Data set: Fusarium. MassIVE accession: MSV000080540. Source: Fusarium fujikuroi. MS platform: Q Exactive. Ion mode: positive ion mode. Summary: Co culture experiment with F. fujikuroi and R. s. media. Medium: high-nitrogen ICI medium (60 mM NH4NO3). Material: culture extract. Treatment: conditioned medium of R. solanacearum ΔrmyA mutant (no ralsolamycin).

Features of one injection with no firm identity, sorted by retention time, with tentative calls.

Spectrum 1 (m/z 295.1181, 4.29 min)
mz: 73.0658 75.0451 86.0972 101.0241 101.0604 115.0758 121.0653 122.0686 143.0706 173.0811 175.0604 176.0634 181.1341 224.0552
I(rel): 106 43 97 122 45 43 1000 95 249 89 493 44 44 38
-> Fragments with one fitting formula: 101.0241 C4H5O3+, 86.0972 C5H12N+, 73.0658 C4H9O+. No confident formula. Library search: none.

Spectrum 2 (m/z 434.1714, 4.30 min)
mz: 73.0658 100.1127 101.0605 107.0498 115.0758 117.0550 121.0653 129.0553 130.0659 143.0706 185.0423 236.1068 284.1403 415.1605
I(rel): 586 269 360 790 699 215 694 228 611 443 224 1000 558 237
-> Fragments with one fitting formula: 130.0659 C9H8N+, 117.0550 C5H9O3+, 101.0605 C5H9O2+, 100.1127 C6H14N+, 73.0658 C4H9O+. Tentative formulas, best first: C24H24N3O5+, score 0.41. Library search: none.

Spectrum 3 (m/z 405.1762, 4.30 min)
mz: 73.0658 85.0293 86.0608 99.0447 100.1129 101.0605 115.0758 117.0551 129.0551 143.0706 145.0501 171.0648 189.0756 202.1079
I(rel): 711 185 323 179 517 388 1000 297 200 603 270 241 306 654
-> Fragments with one fitting formula: 117.0551 C5H9O3+, 101.0605 C5H9O2+, 100.1129 C6H14N+, 99.0447 C5H7O2+, 86.0608 C4H8NO+, 85.0293 C4H5O2+, 73.0658 C4H9O+. Tentative formulas, best first: C19H25N4O6+, score 0.25. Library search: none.

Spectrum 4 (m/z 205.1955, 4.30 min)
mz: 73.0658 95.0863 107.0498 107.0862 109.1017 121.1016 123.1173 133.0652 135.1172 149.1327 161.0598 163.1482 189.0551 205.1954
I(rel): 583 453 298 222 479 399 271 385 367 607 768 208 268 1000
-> Mass differences fit C3H6 to 163.1482, C4H8 to 149.1327. Fragments with one fitting formula: 163.1482 C12H19+, 149.1327 C11H17+, 135.1172 C10H15+, 123.1173 C9H15+, 121.1016 C9H13+, 109.1017 C8H13+, 107.0862 C8H11+, 95.0863 C7H11+. No confident formula. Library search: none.

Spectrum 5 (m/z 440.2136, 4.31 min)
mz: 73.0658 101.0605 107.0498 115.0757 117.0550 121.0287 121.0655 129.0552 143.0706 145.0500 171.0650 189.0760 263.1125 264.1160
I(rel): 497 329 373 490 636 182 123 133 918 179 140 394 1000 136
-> Tentative formulas, best first: C18H34NO11+, score 0.51. The first would be C18H30O11 as [M+NH4]+. If C18H34NO11+: fragment formulas: 263.1125 C11H19O7+, 189.0760 C8H13O5+, 171.0650 C8H11O4+, 145.0500 C6H9O4+, 129.0552 C6H9O3+, 121.0655 C8H9O+, 121.0287 C7H5O2+, 117.0550 C5H9O3+, 115.0757 C6H11O2+, 107.0498 C7H7O+, 101.0605 C5H9O2+, 73.0658 C4H9O+. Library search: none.

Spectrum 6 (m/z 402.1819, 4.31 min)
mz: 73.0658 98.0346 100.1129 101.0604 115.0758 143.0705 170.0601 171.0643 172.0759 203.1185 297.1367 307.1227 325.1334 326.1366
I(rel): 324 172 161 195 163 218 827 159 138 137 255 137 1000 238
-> Likely metal adduct ion. Confidence 0.52.

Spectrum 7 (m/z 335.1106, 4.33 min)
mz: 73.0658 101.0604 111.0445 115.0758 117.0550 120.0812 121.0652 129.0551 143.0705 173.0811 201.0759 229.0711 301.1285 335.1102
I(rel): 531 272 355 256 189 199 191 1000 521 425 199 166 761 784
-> Fragments with one fitting formula: 120.0812 C8H10N+, 117.0550 C5H9O3+, 101.0604 C5H9O2+, 73.0658 C4H9O+. No confident formula. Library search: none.

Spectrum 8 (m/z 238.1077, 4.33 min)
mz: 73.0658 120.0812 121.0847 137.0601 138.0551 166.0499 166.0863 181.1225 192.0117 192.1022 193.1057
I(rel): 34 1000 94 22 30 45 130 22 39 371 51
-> C12H16NO4+; most likely C12H15NO4 as [M+H]+. No structure assigned. Class: Carboxylic acids and derivatives. Confidence 0.98.
Possible structures for C12H15NO4 [M+H]+ (probability): N-lactoyl-phenylalanine, CC(O)C(=O)NC(Cc1ccccc1)C(=O)O: 30%; something else: 70%
Peaks: 120.0812: C8H10N+ (C4H6O4 lost); 166.0499: C8H8NO3+ (C4H8O lost); 166.0863: C9H12NO2+ (C3H4O2 lost); 192.1022: C11H14NO2+ (CH2O2 lost)

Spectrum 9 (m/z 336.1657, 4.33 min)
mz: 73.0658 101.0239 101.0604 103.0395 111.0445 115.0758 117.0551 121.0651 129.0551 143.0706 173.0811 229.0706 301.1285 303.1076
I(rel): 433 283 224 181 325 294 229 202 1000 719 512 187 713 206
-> Mass differences fit H2O + NH3 to 301.1285. Tentative formulas, best first: C14H26NO8+, score 0.70. The first would be C14H22O8 as [M+NH4]+. If C14H26NO8+: peaks explained: 301.1285 C14H21O7+, 173.0811 C8H13O4+, 129.0551 C6H9O3+, 121.0651 C8H9O+, 117.0551 C5H9O3+, 115.0758 C6H11O2+, 111.0445 C6H7O2+, 103.0395 C4H7O3+, 101.0604 C5H9O2+, 101.0239 C4H5O3+, 73.0658 C4H9O+. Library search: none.

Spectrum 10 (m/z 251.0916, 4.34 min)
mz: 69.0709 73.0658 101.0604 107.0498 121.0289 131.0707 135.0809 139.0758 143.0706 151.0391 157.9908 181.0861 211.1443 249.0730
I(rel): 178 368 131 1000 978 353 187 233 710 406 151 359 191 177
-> Best ion formula, uncertain: C13H15O5+. Confidence 0.68.
Peaks: 69.0709: C5H9+ (C8H6O5 lost); 73.0658: C4H9O+ (C9H6O4 lost); 101.0604: C5H9O2+ (C8H6O3 lost); 107.0498: C7H7O+ (C6H8O4 lost); 121.0289: C7H5O2+ (C6H10O3 lost); 131.0707: C6H11O3+ (C7H4O2 lost); 135.0809: C9H11O+ (C4H4O4 lost); 139.0758: C8H11O2+ (C5H4O3 lost); 151.0391: C8H7O3+ (C5H8O2 lost); 181.0861: C10H13O3+ (C3H2O2 lost)

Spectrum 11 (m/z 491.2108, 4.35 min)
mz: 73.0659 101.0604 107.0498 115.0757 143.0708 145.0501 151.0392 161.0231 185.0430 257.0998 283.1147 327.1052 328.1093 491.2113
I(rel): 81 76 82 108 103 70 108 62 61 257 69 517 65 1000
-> Fragments with one fitting formula: 107.0498 C7H7O+, 101.0604 C5H9O2+, 73.0659 C4H9O+. No confident formula. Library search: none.

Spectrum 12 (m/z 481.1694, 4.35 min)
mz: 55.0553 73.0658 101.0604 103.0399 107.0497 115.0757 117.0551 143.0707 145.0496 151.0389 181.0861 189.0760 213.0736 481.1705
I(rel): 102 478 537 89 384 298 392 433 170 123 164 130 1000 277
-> Fragments with one fitting formula: 117.0551 C5H9O3+, 103.0399 C4H7O3+, 101.0604 C5H9O2+, 73.0658 C4H9O+, 55.0553 C4H7+. No confident formula. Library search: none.

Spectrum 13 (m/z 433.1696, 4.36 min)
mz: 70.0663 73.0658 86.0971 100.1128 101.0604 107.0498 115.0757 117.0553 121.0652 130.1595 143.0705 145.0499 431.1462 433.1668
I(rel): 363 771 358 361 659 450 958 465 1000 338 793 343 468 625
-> Fragments with one fitting formula: 130.1595 C8H20N+, 117.0553 C5H9O3+, 101.0604 C5H9O2+, 100.1128 C6H14N+, 86.0971 C5H12N+, 73.0658 C4H9O+, 70.0663 C4H8N+. No confident formula. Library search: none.

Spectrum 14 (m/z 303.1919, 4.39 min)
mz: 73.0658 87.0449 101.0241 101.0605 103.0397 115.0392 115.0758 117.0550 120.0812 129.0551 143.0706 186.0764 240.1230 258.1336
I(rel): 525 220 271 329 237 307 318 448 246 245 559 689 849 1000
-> Fragments with one fitting formula: 117.0550 C5H9O3+, 115.0392 C5H7O3+, 103.0397 C4H7O3+, 101.0605 C5H9O2+, 101.0241 C4H5O3+, 87.0449 C4H7O2+, 73.0658 C4H9O+. Tentative formulas, best first: C14H27N2O5+, score 0.36. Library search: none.

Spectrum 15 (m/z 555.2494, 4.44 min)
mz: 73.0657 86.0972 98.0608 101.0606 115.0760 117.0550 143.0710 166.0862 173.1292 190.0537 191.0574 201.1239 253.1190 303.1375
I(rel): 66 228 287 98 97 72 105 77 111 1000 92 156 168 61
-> Best ion formula, uncertain: C25H39N4O8S+. Confidence 0.53.
Peaks: 73.0657: C4H9O+; 86.0972: C5H12N+; 98.0608: C5H8NO+; 101.0606: C5H9O2+; 115.0760: C6H11O2+; 117.0550: C5H9O3+; 166.0862: C9H12NO2+; 173.1292: C8H17N2O2+; 190.0537: C7H12NO3S+; 201.1239: C9H17N2O3+; 253.1190: C12H17N2O4+

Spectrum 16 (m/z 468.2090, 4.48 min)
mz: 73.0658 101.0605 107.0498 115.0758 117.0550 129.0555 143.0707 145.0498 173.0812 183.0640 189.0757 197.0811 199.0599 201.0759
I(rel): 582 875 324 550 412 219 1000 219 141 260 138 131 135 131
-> Fragments with one fitting formula: 129.0555 C6H9O3+, 117.0550 C5H9O3+, 101.0605 C5H9O2+, 73.0658 C4H9O+. No confident formula. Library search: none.

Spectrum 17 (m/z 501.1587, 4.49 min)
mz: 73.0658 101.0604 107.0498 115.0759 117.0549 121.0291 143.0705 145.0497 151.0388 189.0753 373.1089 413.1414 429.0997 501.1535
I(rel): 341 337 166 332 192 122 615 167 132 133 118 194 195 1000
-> Fragments with one fitting formula: 117.0549 C5H9O3+, 101.0604 C5H9O2+, 73.0658 C4H9O+. No confident formula. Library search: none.

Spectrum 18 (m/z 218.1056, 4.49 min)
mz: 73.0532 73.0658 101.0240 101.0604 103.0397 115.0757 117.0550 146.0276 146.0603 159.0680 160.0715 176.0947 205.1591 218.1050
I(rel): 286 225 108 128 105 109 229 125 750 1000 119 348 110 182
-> Mass differences fit C2H2O to 176.0947. Fragments with one fitting formula: 73.0658 C4H9O+. No confident formula. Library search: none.

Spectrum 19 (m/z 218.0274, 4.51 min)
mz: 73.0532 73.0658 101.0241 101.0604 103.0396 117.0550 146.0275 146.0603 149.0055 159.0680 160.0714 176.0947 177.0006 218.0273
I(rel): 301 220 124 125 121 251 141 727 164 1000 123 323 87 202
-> No confident formula. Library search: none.

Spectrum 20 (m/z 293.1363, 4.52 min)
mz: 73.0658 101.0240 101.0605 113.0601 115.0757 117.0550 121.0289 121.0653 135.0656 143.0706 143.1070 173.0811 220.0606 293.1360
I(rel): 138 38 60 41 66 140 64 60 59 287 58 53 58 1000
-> Fragments with one fitting formula: 117.0550 C5H9O3+, 101.0605 C5H9O2+, 101.0240 C4H5O3+, 73.0658 C4H9O+. Tentative formulas, best first: C16H21O5+, score 0.18. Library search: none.

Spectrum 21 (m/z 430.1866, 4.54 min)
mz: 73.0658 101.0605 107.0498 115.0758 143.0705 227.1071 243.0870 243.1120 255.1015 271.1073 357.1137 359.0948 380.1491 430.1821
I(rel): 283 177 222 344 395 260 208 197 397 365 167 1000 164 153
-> Best ion formula, uncertain: C23H28NO7+. Another ion of the same compound would help confirm this. Confidence 0.80.
Peaks: 73.0658: C4H9O+; 101.0605: C5H9O2+; 107.0498: C7H7O+; 115.0758: C6H11O2+; 227.1071: C15H15O2+; 243.0870: C11H15O6+ (C12H13NO lost); 243.1120: C11H17NO5+•; 255.1015: C16H15O3+ (C7H13NO4 lost); 271.1073: C12H17NO6+•; 380.1491: C22H22NO5+ (CH6O2 lost)

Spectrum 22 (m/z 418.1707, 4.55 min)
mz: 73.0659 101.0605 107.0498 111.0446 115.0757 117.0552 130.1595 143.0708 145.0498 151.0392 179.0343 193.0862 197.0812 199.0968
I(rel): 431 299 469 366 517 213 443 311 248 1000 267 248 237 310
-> Best ion formula, uncertain: C18H28NO10+. Confidence 0.52.
Peaks: 73.0659: C4H9O+; 101.0605: C5H9O2+; 107.0498: C7H7O+; 111.0446: C6H7O2+; 115.0757: C6H11O2+; 117.0552: C5H9O3+; 145.0498: C6H9O4+; 151.0392: C8H7O3+; 179.0343: C9H7O4+; 193.0862: C11H13O3+; 197.0812: C10H13O4+; 199.0968: C10H15O4+

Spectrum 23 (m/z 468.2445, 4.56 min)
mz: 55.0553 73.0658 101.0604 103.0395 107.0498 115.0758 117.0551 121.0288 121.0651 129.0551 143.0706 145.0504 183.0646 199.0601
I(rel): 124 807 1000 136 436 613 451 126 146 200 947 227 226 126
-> Tentative formulas, best first: C20H38NO11+, score 0.58. If C20H38NO11+: fragment formulas: 199.0601 C9H11O5+, 145.0504 C6H9O4+, 129.0551 C6H9O3+, 121.0651 C8H9O+, 121.0288 C7H5O2+, 117.0551 C5H9O3+, 115.0758 C6H11O2+, 107.0498 C7H7O+, 103.0395 C4H7O3+, 101.0604 C5H9O2+, 73.0658 C4H9O+, 55.0553 C4H7+. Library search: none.

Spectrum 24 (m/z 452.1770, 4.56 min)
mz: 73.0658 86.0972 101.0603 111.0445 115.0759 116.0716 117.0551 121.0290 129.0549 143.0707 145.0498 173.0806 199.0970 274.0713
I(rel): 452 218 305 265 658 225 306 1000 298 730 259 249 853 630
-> Fragments with one fitting formula: 117.0551 C5H9O3+, 116.0716 C5H10NO2+, 86.0972 C5H12N+, 73.0658 C4H9O+. No confident formula. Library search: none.

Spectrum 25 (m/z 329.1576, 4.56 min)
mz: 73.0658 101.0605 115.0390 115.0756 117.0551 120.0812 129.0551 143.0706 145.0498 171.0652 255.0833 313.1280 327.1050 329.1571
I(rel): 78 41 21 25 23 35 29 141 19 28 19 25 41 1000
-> Fragments with one fitting formula: 120.0812 C8H10N+, 117.0551 C5H9O3+, 115.0390 C5H7O3+, 101.0605 C5H9O2+, 73.0658 C4H9O+. Tentative formulas, best first: C16H25O7+, score 0.11. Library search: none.

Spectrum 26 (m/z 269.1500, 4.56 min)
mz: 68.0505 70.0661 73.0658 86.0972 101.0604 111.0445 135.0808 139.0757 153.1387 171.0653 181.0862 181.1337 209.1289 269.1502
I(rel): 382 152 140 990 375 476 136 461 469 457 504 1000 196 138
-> C13H21N2O4+; most likely C13H20N2O4 as [M+H]+. No structure assigned. Confidence 0.78.
Peaks: 68.0505: C4H6N+; 70.0661: C4H8N+ (C9H13NO4 lost); 73.0658: C4H9O+ (C9H12N2O3 lost); 86.0972: C5H12N+ (C8H9NO4 lost); 101.0604: C5H9O2+ (C8H12N2O2 lost); 111.0445: C6H7O2+ (C7H14N2O2 lost); 135.0808: C9H11O+ (C4H10N2O3 lost); 139.0757: C8H11O2+ (C5H10N2O2 lost); 153.1387: C9H17N2+ (C4H4O4 lost); 171.0653: C8H11O4+ (C5H10N2 lost); 181.0862: C10H13O3+ (C3H8N2O lost); 181.1337: C10H17N2O+ (C3H4O3 lost); 209.1289: C11H17N2O2+ (C2H4O2 lost); 269.1502: C13H21N2O4+ precursor

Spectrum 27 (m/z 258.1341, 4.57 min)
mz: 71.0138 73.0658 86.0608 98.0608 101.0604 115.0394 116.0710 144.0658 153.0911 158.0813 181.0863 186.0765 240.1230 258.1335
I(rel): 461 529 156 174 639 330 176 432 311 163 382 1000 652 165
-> Best ion formula, uncertain: C12H20NO5+. A better scan would help confirm this. Confidence 0.68.
Peaks: 71.0138: C3H3O2+ (C9H17NO3 lost); 73.0658: C4H9O+ (C8H11NO4 lost); 86.0608: C4H8NO+ (C8H12O4 lost); 98.0608: C5H8NO+ (C7H12O4 lost); 101.0604: C5H9O2+ (C7H11NO3 lost); 115.0394: C5H7O3+ (C7H13NO2 lost); 116.0710: C5H10NO2+ (C7H10O3 lost); 144.0658: C6H10NO3+ (C6H10O2 lost); 153.0911: C9H13O2+ (C3H7NO3 lost); 158.0813: C7H12NO3+ (C5H8O2 lost); 181.0863: C10H13O3+ (C2H7NO2 lost); 186.0765: C8H12NO4+ (C4H8O lost); 240.1230: C12H18NO4+ (H2O lost); 258.1335: C12H20NO5+ precursor

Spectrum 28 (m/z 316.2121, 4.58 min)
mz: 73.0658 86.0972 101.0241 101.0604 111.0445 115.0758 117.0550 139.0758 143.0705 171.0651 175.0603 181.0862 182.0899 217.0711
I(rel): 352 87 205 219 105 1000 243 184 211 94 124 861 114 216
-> Fragments with one fitting formula: 117.0550 C5H9O3+, 101.0604 C5H9O2+, 101.0241 C4H5O3+, 86.0972 C5H12N+, 73.0658 C4H9O+. Tentative formulas, best first: C16H30NO5+, score 0.40. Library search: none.

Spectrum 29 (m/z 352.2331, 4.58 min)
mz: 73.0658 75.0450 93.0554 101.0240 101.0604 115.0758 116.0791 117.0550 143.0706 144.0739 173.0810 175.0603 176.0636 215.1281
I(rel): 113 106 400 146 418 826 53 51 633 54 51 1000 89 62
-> Fragments with one fitting formula: 117.0550 C5H9O3+, 101.0604 C5H9O2+, 101.0240 C4H5O3+, 93.0554 C3H9O3+, 75.0450 C3H7O2+, 73.0658 C4H9O+. No confident formula. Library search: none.
